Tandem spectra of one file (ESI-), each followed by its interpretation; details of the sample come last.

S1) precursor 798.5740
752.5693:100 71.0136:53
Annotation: Ion formula probably C44H80NO11-. A better scan would help confirm this. Estimated probability 0.82.
Assigned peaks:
71.0136 C3H3O2-
752.5693 C43H78NO9-

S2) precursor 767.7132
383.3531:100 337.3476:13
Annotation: Composition C48H95O6-; not identified further. Class: Fatty Acyls. Estimated probability 0.99.
Assigned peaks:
337.3476 C23H45O-
383.3531 C24H47O3-

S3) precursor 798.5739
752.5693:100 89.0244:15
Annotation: Ion formula probably C44H80NO11-. Estimated probability 0.84.
Assigned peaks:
89.0244 C3H5O3-
752.5693 C43H78NO9-

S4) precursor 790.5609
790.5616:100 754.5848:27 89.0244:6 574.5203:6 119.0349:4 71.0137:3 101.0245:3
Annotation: Probably HexCer 37:2;O3, C43H81NO9, as [M+Cl]-. Estimated probability 0.79.
Assigned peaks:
71.0137 C3H3O2-
89.0244 C3H5O3-
101.0245 C4H5O3-
119.0349 C4H7O4-
574.5203 C37H68NO3-
754.5848 C43H80NO9-
790.5616 C43H81ClNO9- precursor

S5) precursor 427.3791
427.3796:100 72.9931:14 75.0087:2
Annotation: C26H51O4-; most likely C26H52O4 as [M-H]-. No structure assigned. Estimated probability 0.98.
Assigned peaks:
72.9931 C2HO3-
75.0087 C2H3O3-
427.3796 C26H51O4- precursor
Possible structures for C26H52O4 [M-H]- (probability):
0.35 2,3-dihydroxyhexacosanoic acid, CCCCCCCCCCCCCCCCCCCCCCCC(O)C(O)C(=O)O
0.09 2-(2-hydroxytetracosoxy)acetic acid, CCCCCCCCCCCCCCCCCCCCCCC(O)COCC(=O)O
0.04 2,2-didodecoxyethene-1,1-diol, CCCCCCCCCCCCOC(OCCCCCCCCCCCC)=C(O)O
0.04 2-(1-octoxyhexadecoxy)acetic acid, CCCCCCCCCCCCCCCC(OCCCCCCCC)OCC(=O)O
0.48 something else

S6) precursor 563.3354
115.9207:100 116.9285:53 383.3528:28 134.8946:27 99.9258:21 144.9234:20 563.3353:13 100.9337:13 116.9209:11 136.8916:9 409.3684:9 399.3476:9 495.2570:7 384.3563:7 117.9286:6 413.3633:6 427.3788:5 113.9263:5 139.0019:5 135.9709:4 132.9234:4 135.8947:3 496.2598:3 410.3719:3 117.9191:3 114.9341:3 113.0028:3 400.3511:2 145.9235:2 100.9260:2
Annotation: Composition C28H52O9P-; not identified further. A better scan would help confirm this. Much of the strong signal is not assigned to this ion.

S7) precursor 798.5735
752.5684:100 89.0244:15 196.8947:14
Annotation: Ion formula probably C44H80NO11-. Estimated probability 0.84.
Assigned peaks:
89.0244 C3H5O3-
752.5684 C43H78NO9-

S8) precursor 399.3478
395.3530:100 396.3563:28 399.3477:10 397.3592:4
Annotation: Composition C24H47O4-; not identified further. A better scan would help confirm this. Much of the strong signal is not assigned to this ion.

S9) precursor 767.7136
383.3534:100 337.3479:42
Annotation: Composition C48H95O6-; not identified further. Class: Fatty Acyls. Estimated probability 0.99.
Assigned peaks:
337.3479 C23H45O-
383.3534 C24H47O3-

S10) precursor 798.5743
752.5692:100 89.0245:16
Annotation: Ion formula probably C44H80NO11-. Estimated probability 0.84.
Assigned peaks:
89.0245 C3H5O3-
752.5692 C43H78NO9-

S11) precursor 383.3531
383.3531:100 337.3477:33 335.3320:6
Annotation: Composition C24H47O3-; not identified further. Class: Fatty Acyls. Estimated probability 1.00.
Assigned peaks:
335.3320 C23H43O-
337.3477 C23H45O-
383.3531 C24H47O3- precursor

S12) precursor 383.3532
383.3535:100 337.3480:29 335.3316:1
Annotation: Composition C24H47O3-; not identified further. Estimated probability 1.00.
Assigned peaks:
337.3480 C23H45O-
383.3535 C24H47O3- precursor

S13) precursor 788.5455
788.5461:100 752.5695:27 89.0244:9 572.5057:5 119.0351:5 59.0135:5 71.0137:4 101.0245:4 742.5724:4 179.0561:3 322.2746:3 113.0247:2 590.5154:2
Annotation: C43H79ClNO9-; most likely C43H79NO9 as [M+Cl]-. No structure assigned. Estimated probability 0.76.
Assigned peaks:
59.0135 C2H3O2-
71.0137 C3H3O2-
89.0244 C3H5O3-
101.0245 C4H5O3-
113.0247 C5H5O3-
119.0351 C4H7O4-
179.0561 C6H11O6-
322.2746 C20H36NO2-
572.5057 C37H66NO3-
590.5154 C37H68NO4-
752.5695 C43H78NO9-
788.5461 C43H79ClNO9- precursor

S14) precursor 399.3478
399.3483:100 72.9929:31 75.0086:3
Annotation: Composition C24H47O4-; not identified further. Estimated probability 1.00.
Assigned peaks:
72.9929 C2HO3-
75.0086 C2H3O3-
399.3483 C24H47O4- precursor

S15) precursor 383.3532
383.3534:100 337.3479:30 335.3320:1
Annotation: Composition C24H47O3-; not identified further. Estimated probability 1.00.
Assigned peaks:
337.3479 C23H45O-
383.3534 C24H47O3- precursor

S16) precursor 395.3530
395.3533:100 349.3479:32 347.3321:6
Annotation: Composition C25H47O3-; not identified further. Estimated probability 1.00.
Assigned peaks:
347.3321 C24H43O-
349.3479 C24H45O-
395.3533 C25H47O3- precursor
